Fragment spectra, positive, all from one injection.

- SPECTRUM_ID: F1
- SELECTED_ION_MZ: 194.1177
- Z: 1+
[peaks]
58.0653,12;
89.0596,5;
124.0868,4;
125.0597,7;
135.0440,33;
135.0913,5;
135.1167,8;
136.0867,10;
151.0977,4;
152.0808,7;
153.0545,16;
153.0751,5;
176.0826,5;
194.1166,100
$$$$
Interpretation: C11H16NO2+; most likely C11H15NO2 as [M+H]+. No structure assigned. Estimated probability 0.84. Eluted at 12.1 min.
Annotated peaks: 58.0653 C3H8N+; 125.0597 C7H9O2+; 135.0440 C8H7O2+; 135.1167 C10H15+; 176.0826 C11H12O2+•; 194.1166 precursor

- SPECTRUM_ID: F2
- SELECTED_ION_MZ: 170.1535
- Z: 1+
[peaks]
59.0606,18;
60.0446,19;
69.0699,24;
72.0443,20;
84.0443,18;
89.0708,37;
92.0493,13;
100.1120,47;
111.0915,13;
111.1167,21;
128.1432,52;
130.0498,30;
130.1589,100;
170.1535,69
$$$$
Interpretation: C10H20NO+; most likely C10H19NO as [M+H]+. No structure assigned. Estimated probability 0.76. Eluted at 12.1 min.
Annotated peaks: 60.0446 C2H6NO+; 69.0699 C5H9+; 72.0443 C3H6NO+; 84.0443 C4H6NO+; 100.1120 C6H14N+; 111.1167 C8H15+; 128.1432 C8H18N+; 170.1535 precursor

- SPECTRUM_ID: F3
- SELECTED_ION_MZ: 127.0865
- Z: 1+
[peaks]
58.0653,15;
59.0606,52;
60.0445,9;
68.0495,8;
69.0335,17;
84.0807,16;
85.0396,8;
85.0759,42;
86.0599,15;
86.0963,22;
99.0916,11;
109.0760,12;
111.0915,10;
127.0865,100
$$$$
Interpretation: C6H11N2O+; most likely C6H10N2O as [M+H]+. No structure assigned. Estimated probability 0.89. Eluted at 12.1 min.
Ranked candidates for C6H10N2O [M+H]+: 2,4-dimethyl-4,5-dihydro-1H-pyrimidin-6-one, CC1=NC(C)CC(=O)N1 (45%); 2-methyl-1,4,5,6-tetrahydro-1,3-diazepin-7-one, CC1=NCCCC(=O)N1 (6%); not listed (49%)
Annotated peaks: 58.0653 C3H8N+; 59.0606 C2H7N2+; 60.0445 C2H6NO+; 68.0495 C4H6N+; 69.0335 C4H5O+; 84.0807 C5H10N+; 85.0396 C3H5N2O+; 85.0759 C4H9N2+; 86.0599 C4H8NO+; 99.0916 C5H11N2+; 109.0760 C6H9N2+; 127.0865 precursor

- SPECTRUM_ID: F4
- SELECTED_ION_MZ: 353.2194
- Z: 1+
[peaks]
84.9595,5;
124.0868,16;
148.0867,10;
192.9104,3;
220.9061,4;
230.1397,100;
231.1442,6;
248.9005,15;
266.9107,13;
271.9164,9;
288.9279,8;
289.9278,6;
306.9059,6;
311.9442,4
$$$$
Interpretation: Best ion formula, uncertain: C18H25N8+. Another ion of the same compound would help confirm this. Estimated probability 0.79. Eluted at 12.2 min.
Annotated peaks: 124.0868 C6H10N3+; 148.0867 C8H10N3+; 230.1397 C12H16N5+

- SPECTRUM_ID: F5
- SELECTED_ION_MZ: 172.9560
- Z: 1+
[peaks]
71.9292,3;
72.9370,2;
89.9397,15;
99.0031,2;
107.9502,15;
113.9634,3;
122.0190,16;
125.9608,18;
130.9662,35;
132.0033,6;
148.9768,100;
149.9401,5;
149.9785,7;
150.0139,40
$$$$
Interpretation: Reads as inorganic or metal-containing ion. Estimated probability 0.80. Eluted at 12.4 min.

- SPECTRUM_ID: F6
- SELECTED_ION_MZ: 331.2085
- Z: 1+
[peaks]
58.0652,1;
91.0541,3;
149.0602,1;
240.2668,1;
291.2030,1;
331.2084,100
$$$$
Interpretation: Fragments with one fitting formula: 91.0541 C7H7+, 58.0652 C3H8N+. Eluted at 11.9 min.

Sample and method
Mass spectrometer: Q Exactive
Study design: Surfaces in office, research and teaching buildings were swabbed to profile the chemical makeup of the built environment. The design compares building types and surface materials, with blanks, pooled QC and standards as controls.
This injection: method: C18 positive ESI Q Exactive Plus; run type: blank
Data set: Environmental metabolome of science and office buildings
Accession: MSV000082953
